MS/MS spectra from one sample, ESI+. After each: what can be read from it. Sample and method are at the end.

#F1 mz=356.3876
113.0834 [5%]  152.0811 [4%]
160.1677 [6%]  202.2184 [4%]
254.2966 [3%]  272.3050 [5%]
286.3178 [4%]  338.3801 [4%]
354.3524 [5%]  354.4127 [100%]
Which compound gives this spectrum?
Ion formula probably C23H50NO+. Some main peaks are unassigned, so the spectrum may be mixed. RT 10.8 min.

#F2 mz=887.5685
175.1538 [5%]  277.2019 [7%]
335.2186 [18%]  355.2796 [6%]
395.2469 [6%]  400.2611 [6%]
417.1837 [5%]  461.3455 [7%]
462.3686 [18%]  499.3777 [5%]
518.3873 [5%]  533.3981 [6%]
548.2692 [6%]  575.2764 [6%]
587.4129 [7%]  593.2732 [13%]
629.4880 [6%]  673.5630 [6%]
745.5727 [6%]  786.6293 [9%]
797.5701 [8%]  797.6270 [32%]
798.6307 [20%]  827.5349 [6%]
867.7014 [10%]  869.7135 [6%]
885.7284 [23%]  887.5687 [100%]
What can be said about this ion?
Ion formula probably C55H75N4O6+. This scan alone may not settle the call. RT 10.9 min.

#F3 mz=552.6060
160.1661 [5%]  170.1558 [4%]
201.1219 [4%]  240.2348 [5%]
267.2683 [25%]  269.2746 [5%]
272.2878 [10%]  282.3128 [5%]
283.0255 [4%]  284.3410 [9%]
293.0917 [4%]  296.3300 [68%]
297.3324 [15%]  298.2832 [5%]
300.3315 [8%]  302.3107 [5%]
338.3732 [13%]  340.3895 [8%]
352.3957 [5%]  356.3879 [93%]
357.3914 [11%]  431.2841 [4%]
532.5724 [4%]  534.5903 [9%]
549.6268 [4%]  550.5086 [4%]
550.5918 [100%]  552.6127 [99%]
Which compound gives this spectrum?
Ion formula C37H78NO+; adduct and structure open. This scan alone may not settle the call. RT 11.2 min.

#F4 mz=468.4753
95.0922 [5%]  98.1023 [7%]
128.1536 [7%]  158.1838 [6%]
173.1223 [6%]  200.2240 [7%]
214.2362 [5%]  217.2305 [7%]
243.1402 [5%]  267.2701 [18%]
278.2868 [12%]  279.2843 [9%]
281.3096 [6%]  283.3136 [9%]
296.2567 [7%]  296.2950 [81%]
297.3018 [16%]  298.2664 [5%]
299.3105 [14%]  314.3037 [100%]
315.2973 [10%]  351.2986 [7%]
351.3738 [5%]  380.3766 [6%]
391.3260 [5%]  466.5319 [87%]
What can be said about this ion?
Ion formula probably C30H62NO2+. This scan alone may not settle the call. RT 10.9 min.

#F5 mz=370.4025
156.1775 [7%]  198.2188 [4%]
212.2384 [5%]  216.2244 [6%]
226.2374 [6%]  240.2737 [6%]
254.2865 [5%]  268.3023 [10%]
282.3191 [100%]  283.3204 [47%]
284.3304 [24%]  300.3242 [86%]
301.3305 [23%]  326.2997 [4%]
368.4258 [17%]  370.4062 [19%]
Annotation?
Ion formula probably C24H52NO+. This scan alone may not settle the call. Some main peaks are unassigned, so the spectrum may be mixed. RT 11.3 min.

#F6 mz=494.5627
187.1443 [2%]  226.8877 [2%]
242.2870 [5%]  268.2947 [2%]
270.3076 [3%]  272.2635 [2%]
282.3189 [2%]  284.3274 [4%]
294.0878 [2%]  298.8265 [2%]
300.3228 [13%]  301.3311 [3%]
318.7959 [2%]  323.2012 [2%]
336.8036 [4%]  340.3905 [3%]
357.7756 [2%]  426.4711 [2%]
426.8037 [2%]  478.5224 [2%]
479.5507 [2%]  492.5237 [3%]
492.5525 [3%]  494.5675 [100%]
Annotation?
Ion formula probably C34H72N+. This scan alone may not settle the call. RT 10.5 min.

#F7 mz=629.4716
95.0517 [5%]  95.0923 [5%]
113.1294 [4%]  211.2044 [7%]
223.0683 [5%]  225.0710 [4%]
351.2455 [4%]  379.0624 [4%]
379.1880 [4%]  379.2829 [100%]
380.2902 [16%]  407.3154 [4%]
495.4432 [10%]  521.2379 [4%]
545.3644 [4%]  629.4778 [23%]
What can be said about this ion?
Ion formula probably C37H66NaO6+. RT 10.9 min.
Peak assignments: 629.4778 C37H66NaO6+ precursor; 379.2829 C21H40NaO4+

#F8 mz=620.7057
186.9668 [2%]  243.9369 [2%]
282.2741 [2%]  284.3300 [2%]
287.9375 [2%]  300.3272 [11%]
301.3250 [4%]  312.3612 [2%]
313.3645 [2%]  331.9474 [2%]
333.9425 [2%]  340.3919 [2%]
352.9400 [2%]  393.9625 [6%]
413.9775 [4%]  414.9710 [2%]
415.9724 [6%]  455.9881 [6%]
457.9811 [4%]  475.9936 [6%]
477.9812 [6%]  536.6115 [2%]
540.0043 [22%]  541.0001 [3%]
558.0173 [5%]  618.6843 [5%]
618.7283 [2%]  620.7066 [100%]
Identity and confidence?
Reads as inorganic or metal-containing ion. RT 10.5 min.

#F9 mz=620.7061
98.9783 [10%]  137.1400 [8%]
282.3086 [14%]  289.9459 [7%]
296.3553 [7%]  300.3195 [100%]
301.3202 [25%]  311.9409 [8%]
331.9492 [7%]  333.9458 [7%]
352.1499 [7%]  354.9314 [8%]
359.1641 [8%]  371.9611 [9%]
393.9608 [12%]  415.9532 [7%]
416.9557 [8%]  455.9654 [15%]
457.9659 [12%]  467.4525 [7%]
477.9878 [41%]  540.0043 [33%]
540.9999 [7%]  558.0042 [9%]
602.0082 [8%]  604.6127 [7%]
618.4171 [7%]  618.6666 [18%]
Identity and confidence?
Reads as inorganic or metal-containing ion. This scan alone may not settle the call. RT 11.1 min.

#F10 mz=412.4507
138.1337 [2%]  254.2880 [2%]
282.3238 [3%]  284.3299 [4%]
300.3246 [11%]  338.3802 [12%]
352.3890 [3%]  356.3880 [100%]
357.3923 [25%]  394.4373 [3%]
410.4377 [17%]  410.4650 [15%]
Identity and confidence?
Ion formula C27H58NO+; adduct and structure open. This scan alone may not settle the call. RT 10.7 min.

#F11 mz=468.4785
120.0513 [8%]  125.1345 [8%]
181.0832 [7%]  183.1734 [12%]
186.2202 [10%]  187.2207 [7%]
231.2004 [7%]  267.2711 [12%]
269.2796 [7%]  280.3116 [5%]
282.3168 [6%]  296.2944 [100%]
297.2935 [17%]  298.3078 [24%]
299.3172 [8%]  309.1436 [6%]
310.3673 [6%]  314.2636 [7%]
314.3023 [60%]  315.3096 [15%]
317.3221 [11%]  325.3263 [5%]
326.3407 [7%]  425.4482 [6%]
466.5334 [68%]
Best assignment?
Ion formula probably C30H62NO2+. This scan alone may not settle the call. RT 11.0 min.

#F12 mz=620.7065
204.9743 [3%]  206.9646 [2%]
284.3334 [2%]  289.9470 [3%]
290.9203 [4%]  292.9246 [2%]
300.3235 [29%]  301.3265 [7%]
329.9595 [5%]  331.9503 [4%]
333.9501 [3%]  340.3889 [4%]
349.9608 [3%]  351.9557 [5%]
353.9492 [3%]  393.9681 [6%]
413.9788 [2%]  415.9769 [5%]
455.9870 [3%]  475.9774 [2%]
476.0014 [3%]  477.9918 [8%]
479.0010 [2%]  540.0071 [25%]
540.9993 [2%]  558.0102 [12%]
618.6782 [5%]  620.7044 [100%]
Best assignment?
Reads as inorganic or metal-containing ion. This scan alone may not settle the call. RT 10.6 min.

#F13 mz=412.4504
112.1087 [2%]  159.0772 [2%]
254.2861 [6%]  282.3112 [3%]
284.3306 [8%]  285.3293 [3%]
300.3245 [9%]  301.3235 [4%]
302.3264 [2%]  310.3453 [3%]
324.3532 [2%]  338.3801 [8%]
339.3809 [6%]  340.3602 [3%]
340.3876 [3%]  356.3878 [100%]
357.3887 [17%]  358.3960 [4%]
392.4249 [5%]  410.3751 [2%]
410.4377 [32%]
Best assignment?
Ion formula C27H58NO+; adduct and structure open. This scan alone may not settle the call. RT 10.7 min.

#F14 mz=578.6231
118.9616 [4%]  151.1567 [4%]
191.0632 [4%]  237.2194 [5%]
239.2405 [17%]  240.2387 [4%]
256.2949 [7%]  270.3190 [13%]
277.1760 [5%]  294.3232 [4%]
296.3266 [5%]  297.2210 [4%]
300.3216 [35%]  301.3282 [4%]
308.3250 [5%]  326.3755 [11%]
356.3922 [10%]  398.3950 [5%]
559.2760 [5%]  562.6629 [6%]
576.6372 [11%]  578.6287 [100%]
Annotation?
Ion formula probably C39H80NO+. This scan alone may not settle the call. RT 11.2 min.

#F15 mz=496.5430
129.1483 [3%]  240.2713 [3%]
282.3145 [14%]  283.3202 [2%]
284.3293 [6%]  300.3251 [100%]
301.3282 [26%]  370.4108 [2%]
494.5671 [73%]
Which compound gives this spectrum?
Ion formula probably C33H70NO+. This scan alone may not settle the call. RT 11.1 min.

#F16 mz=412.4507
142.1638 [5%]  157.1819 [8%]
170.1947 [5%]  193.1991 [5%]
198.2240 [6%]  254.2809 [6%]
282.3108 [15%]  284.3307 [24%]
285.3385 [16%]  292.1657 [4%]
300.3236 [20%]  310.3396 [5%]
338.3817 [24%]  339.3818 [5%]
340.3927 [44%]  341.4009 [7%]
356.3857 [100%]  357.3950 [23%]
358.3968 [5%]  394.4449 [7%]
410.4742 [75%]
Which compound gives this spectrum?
Ion formula C27H58NO+; adduct and structure open. This scan alone may not settle the call. RT 10.6 min.

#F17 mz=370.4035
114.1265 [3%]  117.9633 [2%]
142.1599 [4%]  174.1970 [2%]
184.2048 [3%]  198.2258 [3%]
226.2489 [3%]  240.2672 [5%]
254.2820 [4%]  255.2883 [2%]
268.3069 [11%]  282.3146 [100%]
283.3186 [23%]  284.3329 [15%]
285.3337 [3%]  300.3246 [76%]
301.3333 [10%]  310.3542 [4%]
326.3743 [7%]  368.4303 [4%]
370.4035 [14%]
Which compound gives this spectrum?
Ion formula probably C24H52NO+. This scan alone may not settle the call. RT 11.3 min.

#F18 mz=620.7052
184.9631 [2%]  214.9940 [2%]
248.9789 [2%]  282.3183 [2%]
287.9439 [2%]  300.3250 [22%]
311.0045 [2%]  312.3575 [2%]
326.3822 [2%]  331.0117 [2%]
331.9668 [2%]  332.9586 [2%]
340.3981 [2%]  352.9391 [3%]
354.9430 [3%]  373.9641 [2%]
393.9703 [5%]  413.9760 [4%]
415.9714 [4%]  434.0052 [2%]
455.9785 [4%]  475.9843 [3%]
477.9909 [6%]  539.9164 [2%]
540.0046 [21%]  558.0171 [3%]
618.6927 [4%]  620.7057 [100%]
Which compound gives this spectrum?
Reads as inorganic or metal-containing ion. This scan alone may not settle the call. RT 11.1 min.

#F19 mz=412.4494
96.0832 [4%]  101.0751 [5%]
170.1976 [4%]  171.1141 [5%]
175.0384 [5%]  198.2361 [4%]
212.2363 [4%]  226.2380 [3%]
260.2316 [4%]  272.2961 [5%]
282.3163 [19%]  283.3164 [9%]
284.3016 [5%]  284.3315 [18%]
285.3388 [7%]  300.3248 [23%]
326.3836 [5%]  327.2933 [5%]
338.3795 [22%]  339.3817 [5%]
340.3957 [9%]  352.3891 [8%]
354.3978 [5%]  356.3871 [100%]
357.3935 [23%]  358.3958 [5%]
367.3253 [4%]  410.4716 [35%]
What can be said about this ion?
Ion formula probably C27H58NO+. This scan alone may not settle the call. RT 10.6 min.

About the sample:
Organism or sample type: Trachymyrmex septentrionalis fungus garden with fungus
MS platform: maXis
Sample metadata: method: C18 reverse phase, ESI positive, maXis Q-TOF; strain: JKS1884; extract: dichloromethane-methanol 2:1; material: fungus garden
Title: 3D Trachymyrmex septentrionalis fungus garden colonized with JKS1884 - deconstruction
